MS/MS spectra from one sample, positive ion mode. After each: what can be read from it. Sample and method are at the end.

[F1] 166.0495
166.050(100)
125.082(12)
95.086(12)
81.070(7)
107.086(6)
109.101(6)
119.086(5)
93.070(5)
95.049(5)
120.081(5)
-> Best ion formula, uncertain: C8H8NO3+. Eluted at 0.2 min.

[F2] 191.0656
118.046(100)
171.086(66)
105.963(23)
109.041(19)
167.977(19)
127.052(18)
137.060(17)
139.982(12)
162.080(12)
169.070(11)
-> No confident formula. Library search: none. Eluted at 1.0 min.

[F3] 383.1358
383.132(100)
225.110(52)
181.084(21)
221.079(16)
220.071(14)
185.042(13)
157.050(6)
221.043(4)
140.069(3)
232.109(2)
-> Tentative formulas, best first: C19H19N4O5+ (89% of fragment height). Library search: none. Eluted at 1.1 min.

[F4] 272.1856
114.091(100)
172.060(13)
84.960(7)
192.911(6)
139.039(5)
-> Best ion formula, uncertain: C14H26NO4+. Another ion of the same compound would help confirm this. Confidence 0.54. Eluted at 1.1 min.
Peak assignments: 114.091: C6H12NO+; 139.039: C7H7O3+; 172.060: C7H10NO4+

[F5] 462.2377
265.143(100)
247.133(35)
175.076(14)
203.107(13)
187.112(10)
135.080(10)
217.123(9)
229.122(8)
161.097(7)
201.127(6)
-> Tentative formulas, best first: C27H32N3O4+ (96% of fragment height). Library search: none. Eluted at 1.5 min.

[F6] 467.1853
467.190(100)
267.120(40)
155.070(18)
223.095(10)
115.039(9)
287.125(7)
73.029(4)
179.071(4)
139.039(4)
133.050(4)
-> Best ion formula, uncertain: C21H32NaO10+. This scan alone may not settle the call. Confidence 0.68. Eluted at 1.6 min.
Peak assignments: 73.029: C3H5O2+; 115.039: C5H7O3+; 133.050: C5H9O4+; 139.039: C7H7O3+; 155.070: C8H11O3+; 179.071: C10H11O3+; 223.095: C10H16NaO4+; 267.120: C12H20NaO5+; 287.125: C15H20NaO4+; 467.190: precursor

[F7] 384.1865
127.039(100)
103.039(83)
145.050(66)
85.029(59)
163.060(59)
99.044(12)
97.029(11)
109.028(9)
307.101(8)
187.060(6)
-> Likely formula C15H26O10 ([M+NH4]+, ion C15H30NO10+). Class: Saccharolipids. This scan alone may not settle the call. Confidence 0.89. Eluted at 1.7 min.
Ranked candidates for C15H26O10 [M+NH4]+: 0.18 CC(C)OC1OC(COC(=O)CC(C)(O)CC(=O)O)C(O)C(O)C1O; 0.10 CC(C)OC1OC(CO)C(OC(=O)CC(C)(O)CC(=O)O)C(O)C1O; 0.72 not listed
Peak assignments: 85.029: C4H5O2+; 97.029: C5H5O2+; 99.044: C5H7O2+; 103.039: C4H7O3+; 109.028: C6H5O2+; 127.039: C6H7O3+; 145.050: C6H9O4+; 163.060: C6H11O5+; 187.060: C8H11O5+; 307.101: C12H19O9+

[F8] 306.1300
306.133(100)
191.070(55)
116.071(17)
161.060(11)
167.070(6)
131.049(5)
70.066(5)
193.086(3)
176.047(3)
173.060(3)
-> Small ions: 116.071 C5H10NO2+, 70.066 C4H8N+. No confident formula. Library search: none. Eluted at 1.8 min.

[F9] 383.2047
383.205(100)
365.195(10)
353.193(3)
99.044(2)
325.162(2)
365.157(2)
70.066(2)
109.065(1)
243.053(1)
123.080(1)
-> Mass differences fit H2O to 365.195, CH2O to 353.193. Small ions: 70.066 C4H8N+. No confident formula. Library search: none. Eluted at 2.0 min.

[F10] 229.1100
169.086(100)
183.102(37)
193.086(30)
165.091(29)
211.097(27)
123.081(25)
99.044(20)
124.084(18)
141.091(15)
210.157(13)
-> No confident formula. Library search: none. Eluted at 2.2 min.

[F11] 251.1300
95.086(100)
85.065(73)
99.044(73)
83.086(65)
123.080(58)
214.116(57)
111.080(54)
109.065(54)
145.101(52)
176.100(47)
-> Small ions: 145.101 C11H13+, 95.086 C7H11+, 83.086 C6H11+. No confident formula. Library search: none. Eluted at 2.2 min.

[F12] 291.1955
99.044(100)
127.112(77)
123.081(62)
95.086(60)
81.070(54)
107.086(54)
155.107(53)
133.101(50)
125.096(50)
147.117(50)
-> Likely formula C18H26O3 ([M+H]+, ion C18H27O3+). Confidence 0.81. Eluted at 2.8 min.
Peak assignments: 81.070: C6H9+; 95.086: C7H11+; 99.044: C5H7O2+; 107.086: C8H11+; 127.112: C8H15O+; 147.117: C11H15+; 155.107: C9H15O2+

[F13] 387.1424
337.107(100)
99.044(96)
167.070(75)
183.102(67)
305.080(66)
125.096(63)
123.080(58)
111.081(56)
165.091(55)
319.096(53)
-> Best ion formula, uncertain: C21H23O7+. Confidence 0.56. Eluted at 3.4 min.
Peak assignments: 99.044: C5H7O2+; 111.081: C7H11O+; 165.091: C10H13O2+; 167.070: C9H11O3+; 183.102: C10H15O3+; 305.080: C19H13O4+; 319.096: C20H15O4+; 337.107: C20H17O5+

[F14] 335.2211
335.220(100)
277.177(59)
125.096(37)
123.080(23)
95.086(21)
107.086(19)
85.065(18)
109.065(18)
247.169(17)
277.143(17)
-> Ion formula C20H31O4+; adduct and structure open. This scan alone may not settle the call. Confidence 0.98. Eluted at 3.5 min.
Peak assignments: 85.065: C5H9O+; 95.086: C7H11+; 107.086: C8H11+; 109.065: C7H9O+; 247.169: C16H23O2+; 277.143: C16H21O4+; 335.220: precursor

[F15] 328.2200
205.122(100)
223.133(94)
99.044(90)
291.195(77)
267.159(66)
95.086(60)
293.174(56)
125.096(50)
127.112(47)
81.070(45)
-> Best ion formula, uncertain: C18H31O5+. The selected precursor is its M+1 isotope peak. Confidence 0.86. Eluted at 3.7 min.

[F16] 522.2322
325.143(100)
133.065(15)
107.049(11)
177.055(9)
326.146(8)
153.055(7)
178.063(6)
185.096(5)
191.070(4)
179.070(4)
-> Likely formula C26H32O10 ([M+NH4]+, ion C26H36NO10+). Confidence 0.90. Eluted at 3.7 min.
Ranked candidates for C26H32O10 [M+NH4]+: 0.15 Myricatomentoside I, COc1c2ccc(c1OC1OC(CO)C(O)C(O)C1O)CCCCC(=O)CCc1ccc(O)c(c1)O2; 0.06 COc1cc2ccc1Oc1cc(ccc1O)CCC(OC1OC(CO)C(O)C(O)C1O)CC(=O)CC2; 0.79 not listed
Peak assignments: 107.049: C7H7O+; 133.065: C9H9O+; 153.055: C8H9O3+; 177.055: C10H9O3+; 179.070: C10H11O3+; 185.096: C13H13O+; 191.070: C11H11O3+; 325.143: C20H21O4+

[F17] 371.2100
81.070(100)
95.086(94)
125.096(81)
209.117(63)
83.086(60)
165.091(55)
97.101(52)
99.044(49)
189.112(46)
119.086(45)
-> Tentative formulas, best first: C18H32N2O4P+ (100% of fragment height); C20H27N4O3+ (100% of fragment height). If right, neutral C18H31N2O4P, [M+H]+. If C18H32N2O4P+: fragment formulas: 119.086 C9H11+, 97.101 C7H13+, 95.086 C7H11+, 83.086 C6H11+, 81.070 C6H9+. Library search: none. Eluted at 3.7 min.

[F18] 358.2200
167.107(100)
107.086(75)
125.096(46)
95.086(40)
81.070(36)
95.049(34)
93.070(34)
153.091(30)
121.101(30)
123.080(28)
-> Small ions: 107.086 C8H11+, 95.086 C7H11+, 93.070 C7H9+, 81.070 C6H9+. Tentative formulas, best first: C18H32NO6+ (100% of fragment height). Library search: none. Eluted at 4.0 min.

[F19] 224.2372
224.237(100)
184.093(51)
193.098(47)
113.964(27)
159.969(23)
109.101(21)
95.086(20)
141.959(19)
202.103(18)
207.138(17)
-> Best ion formula, uncertain: C15H30N+. Some main peaks are unassigned, so the spectrum may be mixed. Eluted at 4.1 min.

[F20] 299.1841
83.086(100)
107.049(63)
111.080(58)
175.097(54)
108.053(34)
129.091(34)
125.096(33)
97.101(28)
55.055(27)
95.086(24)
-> Best ion formula, uncertain: C16H27O5+. Confidence 0.81. Eluted at 4.1 min.
Peak assignments: 55.055: C4H7+; 83.086: C6H11+; 95.086: C7H11+; 97.101: C7H13+; 107.049: C7H7O+; 111.080: C7H11O+; 129.091: C7H13O2+; 175.097: C8H15O4+

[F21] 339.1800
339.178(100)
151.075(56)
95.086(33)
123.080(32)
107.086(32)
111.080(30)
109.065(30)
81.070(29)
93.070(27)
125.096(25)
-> Best ion formula, uncertain: C16H28NaO6+. Another ion of the same compound would help confirm this. Confidence 0.70. Eluted at 4.2 min.
Peak assignments: 81.070: C6H9+; 93.070: C7H9+; 95.086: C7H11+; 107.086: C8H11+; 109.065: C7H9O+; 111.080: C7H11O+; 151.075: C9H11O2+; 339.178: precursor

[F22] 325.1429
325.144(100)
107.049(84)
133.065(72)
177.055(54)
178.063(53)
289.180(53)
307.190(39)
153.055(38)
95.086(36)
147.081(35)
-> Ion formula C20H21O4+; adduct and structure open. This scan alone may not settle the call. Confidence 0.93. Eluted at 4.2 min.
Peak assignments: 95.086: C7H11+; 107.049: C7H7O+; 133.065: C9H9O+; 147.081: C10H11O+; 153.055: C8H9O3+; 177.055: C10H9O3+; 178.063: C10H10O3+•; 325.144: precursor

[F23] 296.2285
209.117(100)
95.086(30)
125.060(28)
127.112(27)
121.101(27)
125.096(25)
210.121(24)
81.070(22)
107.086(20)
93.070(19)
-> Best ion formula, uncertain: C18H31O3+. The selected precursor is its M+1 isotope peak. Confidence 0.57. Eluted at 4.3 min.

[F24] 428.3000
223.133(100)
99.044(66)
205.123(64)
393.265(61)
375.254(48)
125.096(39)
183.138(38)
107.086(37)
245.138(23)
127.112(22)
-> Likely formula C23H38O6 ([M+NH4]+, ion C23H42NO6+). Confidence 0.83. Eluted at 4.4 min.
Peak assignments: 99.044: C5H7O2+; 107.086: C8H11+; 127.112: C8H15O+; 183.138: C11H19O2+; 205.123: C13H17O2+; 223.133: C13H19O3+; 245.138: C12H21O5+; 375.254: C23H35O4+; 393.265: C23H37O5+

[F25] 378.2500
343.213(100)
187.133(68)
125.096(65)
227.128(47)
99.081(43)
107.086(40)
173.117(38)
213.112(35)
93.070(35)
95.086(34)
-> Best ion formula, uncertain: C18H36NO7+. Confidence 0.70. Eluted at 4.6 min.
Peak assignments: 93.070: C7H9+; 95.086: C7H11+; 99.081: C6H11O+; 107.086: C8H11+; 173.117: C9H17O3+; 187.133: C10H19O3+; 343.213: C18H31O6+

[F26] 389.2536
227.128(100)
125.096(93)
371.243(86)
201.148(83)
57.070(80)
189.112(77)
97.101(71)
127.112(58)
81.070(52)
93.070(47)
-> Best ion formula, uncertain: C20H37O7+. Eluted at 5.1 min.
Peak assignments: 57.070: C4H9+; 81.070: C6H9+; 93.070: C7H9+; 97.101: C7H13+; 127.112: C8H15O+; 189.112: C9H17O4+; 201.148: C11H21O3+; 227.128: C12H19O4+; 371.243: C20H35O6+

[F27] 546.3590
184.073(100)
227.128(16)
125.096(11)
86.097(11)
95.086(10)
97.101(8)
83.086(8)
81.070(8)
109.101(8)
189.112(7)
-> A weak lead: LPC 20:3, C28H52NO7P, [M+H]+. This scan alone may not settle the call. Confidence 0.51. Eluted at 5.1 min.
Peak assignments: 81.070: C6H9+; 83.086: C6H11+; 86.097: C5H12N+; 95.086: C7H11+; 97.101: C7H13+; 109.101: C8H13+; 184.073: C5H15NO4P+; 189.112: C9H17O4+; 227.128: C12H19O4+

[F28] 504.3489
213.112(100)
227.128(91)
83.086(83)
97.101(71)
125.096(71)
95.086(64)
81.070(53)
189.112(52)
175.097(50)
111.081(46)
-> Best ion formula, uncertain: C26H50NO8+. This scan alone may not settle the call. Confidence 0.61. Eluted at 5.2 min.
Peak assignments: 81.070: C6H9+; 83.086: C6H11+; 95.086: C7H11+; 97.101: C7H13+; 111.081: C7H11O+; 175.097: C8H15O4+; 189.112: C9H17O4+; 213.112: C11H17O4+; 227.128: C12H19O4+

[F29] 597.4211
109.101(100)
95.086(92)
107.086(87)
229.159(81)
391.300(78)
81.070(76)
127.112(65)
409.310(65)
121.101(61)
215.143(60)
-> Small ions: 109.101 C8H13+, 107.086 C8H11+, 95.086 C7H11+, 81.070 C6H9+. Tentative formulas, best first: C31H57N4O7+ (95% of fragment height). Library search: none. Eluted at 5.5 min.

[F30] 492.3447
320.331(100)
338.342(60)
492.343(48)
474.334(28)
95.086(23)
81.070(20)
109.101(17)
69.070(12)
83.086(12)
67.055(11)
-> Probably LPE O-20:2, C25H50NO6P, as [M+H]+. Confidence 0.90. Eluted at 5.5 min.
Peak assignments: 67.055: C5H7+; 69.070: C5H9+; 81.070: C6H9+; 83.086: C6H11+; 95.086: C7H11+; 109.101: C8H13+; 320.331: C22H42N+; 338.342: C22H44NO+; 474.334: C25H49NO5P+; 492.343: precursor

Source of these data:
Sample origin: Homo sapiens
Instrument: Q Exactive
Sample metadata: clinical group: healthy; material: nasal cavity; method: C18 positive ESI, Q Exactive; extract: ethanol-water (9:1)
Study: Amerindians UrbanizationGradient
Keywords: feces, urine, skin, urban
MassIVE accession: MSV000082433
